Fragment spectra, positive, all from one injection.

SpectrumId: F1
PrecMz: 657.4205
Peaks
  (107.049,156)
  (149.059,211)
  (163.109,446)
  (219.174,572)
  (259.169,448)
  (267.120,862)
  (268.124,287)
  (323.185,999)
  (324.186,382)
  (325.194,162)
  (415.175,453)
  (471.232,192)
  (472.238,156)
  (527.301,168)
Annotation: Ion formula probably C31H57N6O9+. This spectrum alone may not be enough to confirm it. RT 7.0 min.
Peak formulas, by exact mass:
107.049 C7H7O+
149.059 C9H9O2+
163.109 C6H15N2O3+
219.174 C15H23O+
471.232 C22H35N2O9+ (C9H22N4 lost)
472.238 C20H34N5O8+ (C11H23NO lost)
527.301 C25H43N4O8+ (C6H14N2O lost)

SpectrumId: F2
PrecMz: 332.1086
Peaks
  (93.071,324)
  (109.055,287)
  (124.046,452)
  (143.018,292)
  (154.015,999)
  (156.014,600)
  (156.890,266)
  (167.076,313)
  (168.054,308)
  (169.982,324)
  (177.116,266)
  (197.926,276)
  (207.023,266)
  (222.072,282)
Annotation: Ion formula probably C18H19ClNO3+. A better scan would help confirm this. Some main peaks are unassigned, so the spectrum may be mixed. RT 5.6 min.

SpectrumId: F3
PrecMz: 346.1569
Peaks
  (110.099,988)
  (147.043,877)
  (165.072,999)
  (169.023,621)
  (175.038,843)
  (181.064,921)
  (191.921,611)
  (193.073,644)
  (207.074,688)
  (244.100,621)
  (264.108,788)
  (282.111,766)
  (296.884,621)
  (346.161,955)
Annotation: Ion formula probably C18H24N3O2S+. A better scan would help confirm this. RT 3.3 min.
Peak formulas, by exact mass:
147.043 C9H7O2+ (C9H17N3S lost)
165.072 C10H13S+ (C8H11N3O2 lost)
181.064 C13H9O+ (C5H15N3OS lost)
264.108 C14H18NO2S+ (C4H6N2 lost)
346.161 C18H24N3O2S+ (precursor)

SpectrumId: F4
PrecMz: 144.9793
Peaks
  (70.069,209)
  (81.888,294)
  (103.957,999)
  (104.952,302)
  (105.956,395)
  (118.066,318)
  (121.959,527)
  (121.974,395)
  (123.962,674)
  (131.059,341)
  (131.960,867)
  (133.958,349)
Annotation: Reads as inorganic or metal-containing ion. A better scan would help confirm this. RT 8.7 min.

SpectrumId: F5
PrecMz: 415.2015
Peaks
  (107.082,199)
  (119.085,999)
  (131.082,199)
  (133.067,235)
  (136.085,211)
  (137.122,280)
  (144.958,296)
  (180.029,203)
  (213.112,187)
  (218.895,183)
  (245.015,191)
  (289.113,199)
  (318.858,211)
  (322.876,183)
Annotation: Ion formula probably C26H27N2O3+. A better scan would help confirm this. RT 5.5 min.
Peak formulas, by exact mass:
107.082 C3H11N2O2+
119.085 C9H11+
131.082 C5H11N2O2+

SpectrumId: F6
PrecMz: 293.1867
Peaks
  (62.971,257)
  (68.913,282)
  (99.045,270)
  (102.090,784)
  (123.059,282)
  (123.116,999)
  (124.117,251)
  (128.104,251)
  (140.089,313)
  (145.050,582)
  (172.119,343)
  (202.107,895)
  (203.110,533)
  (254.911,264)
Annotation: Ion formula probably C16H25N2O3+. A better scan would help confirm this. Some main peaks are unassigned, so the spectrum may be mixed. RT 2.9 min.

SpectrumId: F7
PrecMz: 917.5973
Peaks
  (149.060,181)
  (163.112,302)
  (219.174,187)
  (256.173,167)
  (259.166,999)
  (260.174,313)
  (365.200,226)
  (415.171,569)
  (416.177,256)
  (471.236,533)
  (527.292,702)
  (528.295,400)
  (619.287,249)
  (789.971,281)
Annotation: Ion formula probably C56H87O6P2+. Another ion of the same compound would help confirm this. RT 8.3 min.

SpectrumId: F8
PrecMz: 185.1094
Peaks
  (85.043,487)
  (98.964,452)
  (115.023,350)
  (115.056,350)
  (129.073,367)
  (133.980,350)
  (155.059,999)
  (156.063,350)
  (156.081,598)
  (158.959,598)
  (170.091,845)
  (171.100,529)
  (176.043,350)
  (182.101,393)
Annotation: Ion formula probably C12H13N2+. A better scan would help confirm this. Some main peaks are unassigned, so the spectrum may be mixed. RT 8.4 min.

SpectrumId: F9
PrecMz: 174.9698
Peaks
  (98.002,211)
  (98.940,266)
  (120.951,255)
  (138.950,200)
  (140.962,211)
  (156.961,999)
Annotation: Reads as inorganic or metal-containing ion. RT 0.8 min.

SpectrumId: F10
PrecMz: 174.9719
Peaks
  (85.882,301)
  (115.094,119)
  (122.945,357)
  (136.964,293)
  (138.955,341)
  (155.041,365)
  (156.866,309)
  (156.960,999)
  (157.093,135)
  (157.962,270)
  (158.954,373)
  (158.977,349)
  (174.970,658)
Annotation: Reads as inorganic or metal-containing ion. A better scan would help confirm this. RT 0.9 min.

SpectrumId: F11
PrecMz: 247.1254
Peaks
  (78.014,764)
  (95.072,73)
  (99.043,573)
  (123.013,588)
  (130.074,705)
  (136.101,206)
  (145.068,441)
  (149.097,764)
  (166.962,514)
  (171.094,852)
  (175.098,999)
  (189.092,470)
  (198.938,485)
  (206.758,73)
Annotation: Ion formula probably C17H15N2+. A better scan would help confirm this. Some main peaks are unassigned, so the spectrum may be mixed. RT 4.7 min.

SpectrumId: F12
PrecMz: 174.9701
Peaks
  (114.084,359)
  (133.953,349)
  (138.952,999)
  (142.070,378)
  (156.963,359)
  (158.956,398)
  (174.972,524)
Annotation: Reads as inorganic or metal-containing ion. A better scan would help confirm this. RT 2.0 min.

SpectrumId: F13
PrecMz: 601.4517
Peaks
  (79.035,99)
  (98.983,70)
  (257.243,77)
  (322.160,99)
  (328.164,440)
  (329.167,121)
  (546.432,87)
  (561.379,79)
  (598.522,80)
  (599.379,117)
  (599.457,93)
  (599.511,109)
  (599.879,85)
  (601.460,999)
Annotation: Ion formula probably C33H62NO8+. The selected precursor is its M+1 isotope peak. RT 8.3 min.

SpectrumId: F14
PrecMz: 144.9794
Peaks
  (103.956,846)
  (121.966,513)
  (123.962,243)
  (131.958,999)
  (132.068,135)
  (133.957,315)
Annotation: Reads as inorganic or metal-containing ion. RT 7.9 min.

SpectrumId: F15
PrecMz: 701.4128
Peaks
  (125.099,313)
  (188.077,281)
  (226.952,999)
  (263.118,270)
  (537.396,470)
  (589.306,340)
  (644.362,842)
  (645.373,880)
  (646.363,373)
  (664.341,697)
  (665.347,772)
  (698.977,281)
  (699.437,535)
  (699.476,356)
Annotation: Ion formula probably C42H63KO4P+. Another ion of the same compound would help confirm this. Some main peaks are unassigned, so the spectrum may be mixed. RT 8.9 min.

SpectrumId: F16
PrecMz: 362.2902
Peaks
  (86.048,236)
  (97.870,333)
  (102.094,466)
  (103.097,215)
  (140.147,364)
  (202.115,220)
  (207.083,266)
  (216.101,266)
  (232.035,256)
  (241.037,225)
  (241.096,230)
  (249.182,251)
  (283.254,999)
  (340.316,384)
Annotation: Ion formula probably C19H40NO5+. A better scan would help confirm this. Some main peaks are unassigned, so the spectrum may be mixed. RT 5.6 min.

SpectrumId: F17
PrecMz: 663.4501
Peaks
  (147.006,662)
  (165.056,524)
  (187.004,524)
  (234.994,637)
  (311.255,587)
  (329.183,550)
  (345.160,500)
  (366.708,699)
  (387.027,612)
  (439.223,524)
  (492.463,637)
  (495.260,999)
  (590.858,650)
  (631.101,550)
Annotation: Ion formula probably C42H64O4P+. A better scan would help confirm this. RT 6.5 min.

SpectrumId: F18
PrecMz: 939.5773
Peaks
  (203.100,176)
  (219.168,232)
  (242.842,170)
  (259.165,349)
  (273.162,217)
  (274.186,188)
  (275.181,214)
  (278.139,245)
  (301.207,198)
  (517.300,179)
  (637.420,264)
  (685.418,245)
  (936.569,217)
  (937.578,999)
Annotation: Ion formula probably C56H86NaO6P2+. Another ion of the same compound would help confirm this. RT 8.3 min.

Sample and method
Mass spectrometer: maXis
Preparation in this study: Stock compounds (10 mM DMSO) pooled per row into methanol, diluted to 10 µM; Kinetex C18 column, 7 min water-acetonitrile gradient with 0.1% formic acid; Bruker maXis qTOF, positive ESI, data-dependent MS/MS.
Sample metadata: run type: standard; extract: methanol; dose: 10 µM
Data set: NIH Pharmacologically Active Library
